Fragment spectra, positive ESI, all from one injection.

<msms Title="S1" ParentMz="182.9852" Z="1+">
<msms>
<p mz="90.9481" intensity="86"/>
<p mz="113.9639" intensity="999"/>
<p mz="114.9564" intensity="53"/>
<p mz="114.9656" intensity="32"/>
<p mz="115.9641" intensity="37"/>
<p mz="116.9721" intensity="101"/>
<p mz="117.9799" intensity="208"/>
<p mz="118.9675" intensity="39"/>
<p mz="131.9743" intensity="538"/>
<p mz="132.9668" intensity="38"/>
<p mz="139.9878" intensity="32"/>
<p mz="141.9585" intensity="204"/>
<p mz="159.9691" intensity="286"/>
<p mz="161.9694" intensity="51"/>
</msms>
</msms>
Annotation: Reads as inorganic or metal-containing ion. Eluted at 373 s.

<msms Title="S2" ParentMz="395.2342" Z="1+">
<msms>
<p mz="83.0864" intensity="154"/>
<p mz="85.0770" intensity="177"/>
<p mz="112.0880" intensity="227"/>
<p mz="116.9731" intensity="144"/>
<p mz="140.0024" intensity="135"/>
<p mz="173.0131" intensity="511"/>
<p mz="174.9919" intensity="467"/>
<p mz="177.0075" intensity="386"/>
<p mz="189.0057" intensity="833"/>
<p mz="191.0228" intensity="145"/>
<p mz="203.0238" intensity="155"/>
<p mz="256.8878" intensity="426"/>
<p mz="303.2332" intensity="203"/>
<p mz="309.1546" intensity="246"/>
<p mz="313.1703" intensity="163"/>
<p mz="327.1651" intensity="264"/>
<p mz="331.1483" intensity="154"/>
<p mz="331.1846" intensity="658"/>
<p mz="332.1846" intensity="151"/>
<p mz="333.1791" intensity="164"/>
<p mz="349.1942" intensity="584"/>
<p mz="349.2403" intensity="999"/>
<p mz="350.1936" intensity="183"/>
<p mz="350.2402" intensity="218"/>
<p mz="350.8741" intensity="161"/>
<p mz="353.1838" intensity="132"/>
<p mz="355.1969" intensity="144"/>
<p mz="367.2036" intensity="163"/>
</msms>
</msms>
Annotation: Precursor loses C2H4 to 367.2036, C2H6O to 349.1942. Low-mass fragments fit 85.0770 C4H9N2+, 83.0864 C6H11+. Eluted at 370 s.

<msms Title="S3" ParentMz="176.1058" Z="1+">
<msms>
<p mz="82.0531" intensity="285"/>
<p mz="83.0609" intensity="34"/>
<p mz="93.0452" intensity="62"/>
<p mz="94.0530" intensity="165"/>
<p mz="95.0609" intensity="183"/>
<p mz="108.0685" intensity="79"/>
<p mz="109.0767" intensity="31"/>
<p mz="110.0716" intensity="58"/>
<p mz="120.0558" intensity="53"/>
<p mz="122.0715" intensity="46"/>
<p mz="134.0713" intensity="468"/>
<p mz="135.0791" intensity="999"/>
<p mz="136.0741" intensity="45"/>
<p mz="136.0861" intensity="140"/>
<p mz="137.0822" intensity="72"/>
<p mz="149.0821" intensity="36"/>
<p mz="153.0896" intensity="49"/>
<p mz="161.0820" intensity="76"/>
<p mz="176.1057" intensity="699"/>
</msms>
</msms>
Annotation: Low-mass fragments fit 134.0713 C7H8N3+, 120.0558 C6H6N3+, 110.0716 C5H8N3+. Eluted at 374 s.

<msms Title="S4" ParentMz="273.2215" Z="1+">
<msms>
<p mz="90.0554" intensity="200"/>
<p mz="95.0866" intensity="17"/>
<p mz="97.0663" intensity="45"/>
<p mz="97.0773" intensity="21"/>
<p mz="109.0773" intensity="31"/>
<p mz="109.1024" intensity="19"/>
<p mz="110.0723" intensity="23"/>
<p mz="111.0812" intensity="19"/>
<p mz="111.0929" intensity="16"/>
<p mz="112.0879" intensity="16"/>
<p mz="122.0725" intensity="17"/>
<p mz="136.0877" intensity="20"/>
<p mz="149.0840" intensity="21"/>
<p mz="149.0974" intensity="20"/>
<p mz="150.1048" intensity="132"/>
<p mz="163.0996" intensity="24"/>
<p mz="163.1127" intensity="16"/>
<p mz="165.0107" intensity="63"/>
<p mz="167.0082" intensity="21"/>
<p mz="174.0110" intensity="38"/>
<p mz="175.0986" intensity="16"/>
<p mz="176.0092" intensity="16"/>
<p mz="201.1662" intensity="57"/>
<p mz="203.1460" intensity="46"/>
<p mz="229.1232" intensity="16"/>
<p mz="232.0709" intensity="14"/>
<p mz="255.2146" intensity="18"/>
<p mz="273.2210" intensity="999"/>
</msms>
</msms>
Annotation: Ion formula probably C19H29O+. This scan alone may not settle the call. Eluted at 371 s.

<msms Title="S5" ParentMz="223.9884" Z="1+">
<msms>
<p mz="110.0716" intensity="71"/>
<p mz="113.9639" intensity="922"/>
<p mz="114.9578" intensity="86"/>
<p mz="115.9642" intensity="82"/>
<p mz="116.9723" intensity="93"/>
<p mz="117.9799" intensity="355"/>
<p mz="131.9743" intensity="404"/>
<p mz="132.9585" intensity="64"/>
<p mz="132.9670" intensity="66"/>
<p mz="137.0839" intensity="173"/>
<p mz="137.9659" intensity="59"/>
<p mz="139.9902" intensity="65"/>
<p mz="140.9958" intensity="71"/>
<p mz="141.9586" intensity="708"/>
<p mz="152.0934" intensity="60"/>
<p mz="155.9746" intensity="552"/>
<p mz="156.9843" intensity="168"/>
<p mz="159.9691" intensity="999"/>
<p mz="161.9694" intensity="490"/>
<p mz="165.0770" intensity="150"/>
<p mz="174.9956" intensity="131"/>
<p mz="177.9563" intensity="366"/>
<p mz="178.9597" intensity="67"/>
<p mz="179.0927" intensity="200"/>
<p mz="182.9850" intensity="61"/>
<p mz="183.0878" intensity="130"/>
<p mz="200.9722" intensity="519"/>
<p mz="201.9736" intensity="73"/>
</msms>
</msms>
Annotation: Reads as inorganic or metal-containing ion. Eluted at 374 s.

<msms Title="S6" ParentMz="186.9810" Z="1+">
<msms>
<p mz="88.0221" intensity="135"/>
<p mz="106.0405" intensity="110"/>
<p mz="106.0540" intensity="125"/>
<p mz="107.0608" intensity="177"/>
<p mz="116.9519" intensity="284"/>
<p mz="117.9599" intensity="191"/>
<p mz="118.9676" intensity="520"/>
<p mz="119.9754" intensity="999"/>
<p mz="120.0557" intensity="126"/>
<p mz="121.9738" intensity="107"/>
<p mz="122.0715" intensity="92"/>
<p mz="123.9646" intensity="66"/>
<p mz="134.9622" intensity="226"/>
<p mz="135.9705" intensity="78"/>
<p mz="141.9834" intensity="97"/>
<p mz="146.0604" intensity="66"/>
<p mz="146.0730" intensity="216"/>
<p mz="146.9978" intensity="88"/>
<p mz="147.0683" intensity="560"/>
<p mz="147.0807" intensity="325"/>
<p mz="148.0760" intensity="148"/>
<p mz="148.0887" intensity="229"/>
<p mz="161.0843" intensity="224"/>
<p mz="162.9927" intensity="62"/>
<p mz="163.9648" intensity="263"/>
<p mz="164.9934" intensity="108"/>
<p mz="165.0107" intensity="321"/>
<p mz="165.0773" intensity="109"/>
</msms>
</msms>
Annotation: Reads as inorganic or metal-containing ion. This scan alone may not settle the call. Eluted at 372 s.

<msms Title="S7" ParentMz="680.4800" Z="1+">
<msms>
<p mz="117.0924" intensity="50"/>
<p mz="327.0843" intensity="77"/>
<p mz="383.1408" intensity="276" annotation="C22H24O4P+"/>
<p mz="384.1496" intensity="50"/>
<p mz="439.2029" intensity="521" annotation="C26H32O4P+"/>
<p mz="440.2063" intensity="178"/>
<p mz="495.1991" intensity="43"/>
<p mz="495.2656" intensity="999" annotation="C30H40O4P+ (loss of C12H27N)"/>
<p mz="496.2691" intensity="411"/>
<p mz="551.3282" intensity="517" annotation="C34H48O4P+ (loss of C8H19N)"/>
<p mz="552.3322" intensity="248"/>
<p mz="607.3914" intensity="547" annotation="C38H56O4P+ (loss of C4H11N)"/>
<p mz="608.3935" intensity="258"/>
<p mz="663.4537" intensity="368" annotation="C42H64O4P+ (loss of NH3)"/>
<p mz="664.4552" intensity="191"/>
</msms>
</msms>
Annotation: [M+NH4]+ of C42H63O4P, probably Tris(2,4-di-tert-butylphenyl)phosphate, CC(C)(C)c1ccc(OP(=O)(Oc2ccc(C(C)(C)C)cc2C(C)(C)C)Oc2ccc(C(C)(C)C)cc2C(C)(C)C)c(C(C)(C)C)c1. Class: Organic phosphoric acids and derivatives. Eluted at 369 s.
Possible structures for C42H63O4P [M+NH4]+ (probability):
- Tris(2,4-di-tert-butylphenyl)phosphate, CC(C)(C)c1ccc(OP(=O)(Oc2ccc(C(C)(C)C)cc2C(C)(C)C)Oc2ccc(C(C)(C)C)cc2C(C)(C)C)c(C(C)(C)C)c1, p=0.86
- other, p=0.14

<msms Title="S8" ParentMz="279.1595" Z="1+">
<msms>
<p mz="149.0233" intensity="999" annotation="C8H5O3+ (loss of C8H18O)"/>
<p mz="150.0267" intensity="107"/>
</msms>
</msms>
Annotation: Tentatively Dibutyl phthalate, CCCCOC(=O)c1ccccc1C(=O)OCCCC or a related isomer (C16H22O4, [M+H]+). Class: Benzene and substituted derivatives. Eluted at 372 s.
Possible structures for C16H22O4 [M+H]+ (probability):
- Dibutyl phthalate, CCCCOC(=O)c1ccccc1C(=O)OCCCC, p=0.66
- Diisobutyl phthalate, CC(C)COC(=O)c1ccccc1C(=O)OCC(C)C, p=0.08
- other, p=0.26

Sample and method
Sample origin: Homo sapiens
MS platform: Q Exactive
Preparation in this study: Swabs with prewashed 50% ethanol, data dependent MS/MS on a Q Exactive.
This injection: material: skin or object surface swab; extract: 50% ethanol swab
Project: MS Group 4 Person 4.1 through 4.4
Accession: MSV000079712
